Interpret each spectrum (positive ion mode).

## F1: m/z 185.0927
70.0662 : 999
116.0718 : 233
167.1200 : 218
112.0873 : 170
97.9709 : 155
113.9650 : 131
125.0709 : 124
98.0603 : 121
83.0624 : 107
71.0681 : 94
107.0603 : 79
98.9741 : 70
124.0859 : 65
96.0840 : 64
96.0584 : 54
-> C8H13N2O3+; most likely C8H12N2O3 as [M+H]+. No structure assigned. Confidence 0.77. Retention 0.7 min.
Assigned peaks: 70.0662 = C4H8N+ | 83.0624 = C4H7N2+ | 98.0603 = C5H8NO+ (C3H5NO2 lost) | 107.0603 = C6H7N2+ (C2H6O3 lost) | 116.0718 = C5H10NO2+ (C3H3NO lost) | 125.0709 = C6H9N2O+ (C2H4O2 lost)
Chance of each structure for C8H12N2O3 [M+H]+: C=NCC(=O)N1CCCC1C(=O)O (in silico) 13% | C=C(N)C(=O)N1CCCC1C(=O)O (in silico) 4% | something else 83%

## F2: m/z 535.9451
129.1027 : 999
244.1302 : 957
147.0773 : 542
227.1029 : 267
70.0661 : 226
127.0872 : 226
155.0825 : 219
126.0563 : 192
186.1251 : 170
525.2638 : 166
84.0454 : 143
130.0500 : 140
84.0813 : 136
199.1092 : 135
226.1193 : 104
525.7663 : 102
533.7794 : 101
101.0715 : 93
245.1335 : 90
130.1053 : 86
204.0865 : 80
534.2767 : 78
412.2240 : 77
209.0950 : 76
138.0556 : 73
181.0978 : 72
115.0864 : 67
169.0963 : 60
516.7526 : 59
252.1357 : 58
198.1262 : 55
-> By mass alone: 115.0864 C5H11N2O+, 101.0715 C4H9N2O+, 84.0813 C5H10N+, 84.0454 C4H6NO+, 70.0661 C4H8N+. Possible markers: 70.0661 (proline immonium). Retention 0.7 min.

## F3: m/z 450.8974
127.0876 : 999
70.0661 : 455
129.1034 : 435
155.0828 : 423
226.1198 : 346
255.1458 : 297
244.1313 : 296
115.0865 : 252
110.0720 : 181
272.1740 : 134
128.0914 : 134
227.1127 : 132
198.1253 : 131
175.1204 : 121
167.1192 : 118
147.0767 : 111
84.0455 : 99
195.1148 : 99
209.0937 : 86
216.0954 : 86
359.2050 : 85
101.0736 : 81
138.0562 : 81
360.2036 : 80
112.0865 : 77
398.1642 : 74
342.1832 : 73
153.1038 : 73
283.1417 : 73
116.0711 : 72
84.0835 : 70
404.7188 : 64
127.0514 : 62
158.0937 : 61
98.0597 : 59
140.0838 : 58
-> By mass alone: 116.0711 C5H10NO2+, 115.0865 C5H11N2O+, 84.0455 C4H6NO+, 70.0661 C4H8N+. Possible markers: 70.0661 (proline immonium). Retention 1.0 min.

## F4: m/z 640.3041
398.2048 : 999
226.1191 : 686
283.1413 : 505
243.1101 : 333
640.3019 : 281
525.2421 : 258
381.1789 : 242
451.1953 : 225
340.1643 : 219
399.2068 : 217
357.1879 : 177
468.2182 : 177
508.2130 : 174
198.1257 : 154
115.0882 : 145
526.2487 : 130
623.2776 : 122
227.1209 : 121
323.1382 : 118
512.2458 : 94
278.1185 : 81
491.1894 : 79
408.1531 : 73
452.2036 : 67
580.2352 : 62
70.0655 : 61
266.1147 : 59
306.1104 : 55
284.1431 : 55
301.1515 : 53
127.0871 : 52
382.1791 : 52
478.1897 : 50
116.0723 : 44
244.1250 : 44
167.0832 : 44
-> Candidate ion formulas, none certain: C25H46N5O14+ (100% of fragment height); C30H46N3O12+ (100% of fragment height). Precursor loses NH3 to 623.2776. By mass alone: 115.0882 C5H11N2O+, 70.0655 C4H8N+. Retention 1.3 min.

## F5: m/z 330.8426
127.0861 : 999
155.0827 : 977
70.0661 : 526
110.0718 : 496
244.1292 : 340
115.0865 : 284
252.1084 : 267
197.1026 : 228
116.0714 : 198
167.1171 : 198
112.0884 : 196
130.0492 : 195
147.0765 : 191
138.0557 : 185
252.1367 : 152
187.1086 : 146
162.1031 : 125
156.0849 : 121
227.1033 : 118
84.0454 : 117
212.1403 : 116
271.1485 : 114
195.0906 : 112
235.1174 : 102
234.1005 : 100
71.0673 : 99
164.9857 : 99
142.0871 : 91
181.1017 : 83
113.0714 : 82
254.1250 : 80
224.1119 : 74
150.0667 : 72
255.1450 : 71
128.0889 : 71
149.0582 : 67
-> By mass alone: 116.0714 C5H10NO2+, 115.0865 C5H11N2O+, 84.0454 C4H6NO+, 70.0661 C4H8N+. Possible markers: 70.0661 (proline immonium). Retention 1.5 min.

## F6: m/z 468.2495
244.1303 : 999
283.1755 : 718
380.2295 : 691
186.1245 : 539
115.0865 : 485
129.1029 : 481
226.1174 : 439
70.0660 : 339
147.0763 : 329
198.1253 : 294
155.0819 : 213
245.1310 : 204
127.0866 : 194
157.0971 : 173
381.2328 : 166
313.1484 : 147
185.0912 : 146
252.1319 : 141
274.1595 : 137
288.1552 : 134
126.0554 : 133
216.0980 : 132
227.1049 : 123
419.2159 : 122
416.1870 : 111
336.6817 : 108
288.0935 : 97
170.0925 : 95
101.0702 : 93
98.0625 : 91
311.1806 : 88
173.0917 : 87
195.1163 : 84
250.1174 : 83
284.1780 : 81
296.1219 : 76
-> By mass alone: 115.0865 C5H11N2O+, 101.0702 C4H9N2O+, 70.0660 C4H8N+. Possible markers: 70.0660 (proline immonium). Retention 2.2 min.

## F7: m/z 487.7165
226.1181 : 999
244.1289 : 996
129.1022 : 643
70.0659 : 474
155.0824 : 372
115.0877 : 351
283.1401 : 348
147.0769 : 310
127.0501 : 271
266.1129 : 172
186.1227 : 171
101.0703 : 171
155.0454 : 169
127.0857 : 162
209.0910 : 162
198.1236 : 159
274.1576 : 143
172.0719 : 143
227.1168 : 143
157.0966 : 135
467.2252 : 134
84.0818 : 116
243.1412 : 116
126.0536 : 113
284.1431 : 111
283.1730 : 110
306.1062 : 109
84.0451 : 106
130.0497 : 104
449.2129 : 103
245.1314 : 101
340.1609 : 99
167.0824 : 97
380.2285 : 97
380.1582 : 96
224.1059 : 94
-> By mass alone: 115.0877 C5H11N2O+, 101.0703 C4H9N2O+, 84.0818 C5H10N+, 84.0451 C4H6NO+, 70.0659 C4H8N+. Possible markers: 70.0659 (proline immonium). Retention 2.4 min.

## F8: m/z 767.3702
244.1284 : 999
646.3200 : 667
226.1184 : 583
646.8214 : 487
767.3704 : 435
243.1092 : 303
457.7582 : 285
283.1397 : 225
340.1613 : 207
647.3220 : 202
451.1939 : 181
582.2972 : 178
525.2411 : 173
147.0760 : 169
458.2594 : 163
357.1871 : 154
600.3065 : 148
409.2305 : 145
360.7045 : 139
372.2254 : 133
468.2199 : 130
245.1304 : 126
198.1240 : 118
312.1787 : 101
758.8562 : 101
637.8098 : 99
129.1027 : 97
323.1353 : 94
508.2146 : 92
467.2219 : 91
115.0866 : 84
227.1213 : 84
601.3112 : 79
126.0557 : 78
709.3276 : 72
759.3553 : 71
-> By mass alone: 115.0866 C5H11N2O+. Retention 2.5 min.

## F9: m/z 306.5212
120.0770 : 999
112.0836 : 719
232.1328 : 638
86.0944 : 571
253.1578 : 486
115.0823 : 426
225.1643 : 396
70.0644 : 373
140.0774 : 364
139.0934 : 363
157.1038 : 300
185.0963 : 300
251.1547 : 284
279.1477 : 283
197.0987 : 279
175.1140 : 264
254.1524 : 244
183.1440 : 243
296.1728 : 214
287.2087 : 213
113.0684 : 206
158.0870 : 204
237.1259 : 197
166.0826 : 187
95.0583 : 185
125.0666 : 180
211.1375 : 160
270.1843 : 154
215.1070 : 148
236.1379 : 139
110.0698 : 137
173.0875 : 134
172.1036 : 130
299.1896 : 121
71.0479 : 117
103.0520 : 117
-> By mass alone: 70.0644 C4H8N+. Possible markers: 70.0644 (proline immonium). Retention 2.9 min.

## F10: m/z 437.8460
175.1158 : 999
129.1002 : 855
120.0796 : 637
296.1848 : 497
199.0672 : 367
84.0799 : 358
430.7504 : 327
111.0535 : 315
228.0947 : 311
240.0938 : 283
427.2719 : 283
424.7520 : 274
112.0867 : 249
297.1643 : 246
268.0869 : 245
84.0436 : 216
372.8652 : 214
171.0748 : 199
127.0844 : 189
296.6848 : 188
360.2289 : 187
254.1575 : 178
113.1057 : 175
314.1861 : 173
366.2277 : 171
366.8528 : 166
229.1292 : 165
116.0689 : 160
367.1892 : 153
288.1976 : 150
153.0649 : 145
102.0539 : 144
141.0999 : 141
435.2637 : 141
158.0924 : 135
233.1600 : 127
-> By mass alone: 102.0539 C4H8NO2+, 84.0799 C5H10N+. Possible markers: 84.0799 (lysine or pipecolate immonium). Retention 2.9 min.

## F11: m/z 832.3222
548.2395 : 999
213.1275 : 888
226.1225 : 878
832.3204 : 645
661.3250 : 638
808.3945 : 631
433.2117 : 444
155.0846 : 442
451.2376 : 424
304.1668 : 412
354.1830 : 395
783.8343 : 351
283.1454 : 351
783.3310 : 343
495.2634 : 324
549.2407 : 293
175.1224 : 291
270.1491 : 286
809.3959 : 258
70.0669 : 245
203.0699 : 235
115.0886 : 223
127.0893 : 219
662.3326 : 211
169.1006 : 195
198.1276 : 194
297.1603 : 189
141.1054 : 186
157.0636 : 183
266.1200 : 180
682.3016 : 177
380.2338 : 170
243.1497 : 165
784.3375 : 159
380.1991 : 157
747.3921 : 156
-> By mass alone: 115.0886 C5H11N2O+, 70.0669 C4H8N+. Possible markers: 70.0669 (proline immonium). Retention 3.1 min.

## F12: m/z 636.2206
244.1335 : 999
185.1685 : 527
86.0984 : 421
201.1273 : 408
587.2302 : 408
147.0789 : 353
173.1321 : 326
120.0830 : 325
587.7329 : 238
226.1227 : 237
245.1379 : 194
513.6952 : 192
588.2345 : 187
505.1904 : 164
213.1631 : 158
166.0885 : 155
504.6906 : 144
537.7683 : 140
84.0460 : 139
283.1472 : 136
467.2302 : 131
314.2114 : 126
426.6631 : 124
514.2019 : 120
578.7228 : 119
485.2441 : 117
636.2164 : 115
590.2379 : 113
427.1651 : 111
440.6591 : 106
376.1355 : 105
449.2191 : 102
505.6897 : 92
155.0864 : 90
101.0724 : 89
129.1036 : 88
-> By mass alone: 101.0724 C4H9N2O+, 86.0984 C5H12N+, 84.0460 C4H6NO+. Possible markers: 86.0984 (leucine or isoleucine immonium). Retention 3.2 min.

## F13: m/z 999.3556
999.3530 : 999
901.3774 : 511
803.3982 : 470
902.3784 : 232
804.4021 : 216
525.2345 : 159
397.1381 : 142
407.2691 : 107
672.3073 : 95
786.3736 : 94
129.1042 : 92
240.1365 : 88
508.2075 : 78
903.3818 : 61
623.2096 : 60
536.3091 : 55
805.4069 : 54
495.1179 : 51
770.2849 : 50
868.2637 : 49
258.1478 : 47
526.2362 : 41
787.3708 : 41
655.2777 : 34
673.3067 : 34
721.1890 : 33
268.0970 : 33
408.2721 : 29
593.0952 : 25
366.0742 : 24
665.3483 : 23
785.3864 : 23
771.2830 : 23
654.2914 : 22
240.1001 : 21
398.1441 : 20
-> Precursor loses H3PO4 to 901.3774. By mass alone: 129.1042 C6H13N2O+. Retention 3.4 min.

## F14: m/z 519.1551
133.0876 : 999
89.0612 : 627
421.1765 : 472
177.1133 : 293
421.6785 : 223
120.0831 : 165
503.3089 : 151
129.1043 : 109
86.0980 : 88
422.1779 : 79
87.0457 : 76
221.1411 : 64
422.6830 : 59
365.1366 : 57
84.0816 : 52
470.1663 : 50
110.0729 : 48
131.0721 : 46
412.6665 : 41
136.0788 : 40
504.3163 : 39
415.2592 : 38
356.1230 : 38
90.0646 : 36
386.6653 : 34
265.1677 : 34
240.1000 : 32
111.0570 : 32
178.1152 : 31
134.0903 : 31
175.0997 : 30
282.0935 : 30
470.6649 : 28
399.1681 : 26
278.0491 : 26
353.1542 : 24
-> Precursor loses H3PO4 to 421.1765. By mass alone: 129.1043 C6H13N2O+, 89.0612 C4H9O2+, 87.0457 C4H7O2+, 86.0980 C5H12N+, 84.0816 C5H10N+. Possible markers: 89.0612 (polyethylene glycol unit). Retention 3.4 min.

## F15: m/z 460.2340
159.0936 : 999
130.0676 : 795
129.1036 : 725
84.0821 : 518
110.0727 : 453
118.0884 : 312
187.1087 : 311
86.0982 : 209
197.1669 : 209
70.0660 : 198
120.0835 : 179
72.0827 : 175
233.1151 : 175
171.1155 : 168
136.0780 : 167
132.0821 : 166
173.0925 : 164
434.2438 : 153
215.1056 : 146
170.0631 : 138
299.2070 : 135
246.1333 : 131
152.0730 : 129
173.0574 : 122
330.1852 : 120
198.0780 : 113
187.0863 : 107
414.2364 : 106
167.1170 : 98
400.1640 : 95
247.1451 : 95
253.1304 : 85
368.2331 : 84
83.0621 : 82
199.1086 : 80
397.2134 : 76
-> By mass alone: 118.0884 C5H12NO2+, 86.0982 C5H12N+, 84.0821 C5H10N+, 83.0621 C4H7N2+, 72.0827 C4H10N+, 70.0660 C4H8N+. Possible markers: 86.0982 (leucine or isoleucine immonium), 84.0821 (lysine or pipecolate immonium), 70.0660 (proline immonium). Retention 3.5 min.

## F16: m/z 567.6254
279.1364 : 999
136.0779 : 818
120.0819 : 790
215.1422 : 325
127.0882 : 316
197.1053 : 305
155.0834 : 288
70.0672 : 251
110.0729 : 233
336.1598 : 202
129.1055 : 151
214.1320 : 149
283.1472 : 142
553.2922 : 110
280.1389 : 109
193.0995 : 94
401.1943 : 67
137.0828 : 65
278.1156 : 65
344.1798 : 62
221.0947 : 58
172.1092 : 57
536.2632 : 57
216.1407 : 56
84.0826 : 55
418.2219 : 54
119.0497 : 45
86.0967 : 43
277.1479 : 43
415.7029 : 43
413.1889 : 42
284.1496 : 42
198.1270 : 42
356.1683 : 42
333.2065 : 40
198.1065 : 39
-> By mass alone: 120.0819 C8H10N+, 84.0826 C5H10N+, 70.0672 C4H8N+. Possible markers: 120.0819 (phenylalanine immonium), 70.0672 (proline immonium). Retention 3.5 min.

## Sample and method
Sample origin: Homo sapiens
MS platform: maXis
Extract: methanol
Time: time point 5
Material: saliva
Data set: SEED - Saliva Metabolomics
Keywords: SEED, Saliva
MassIVE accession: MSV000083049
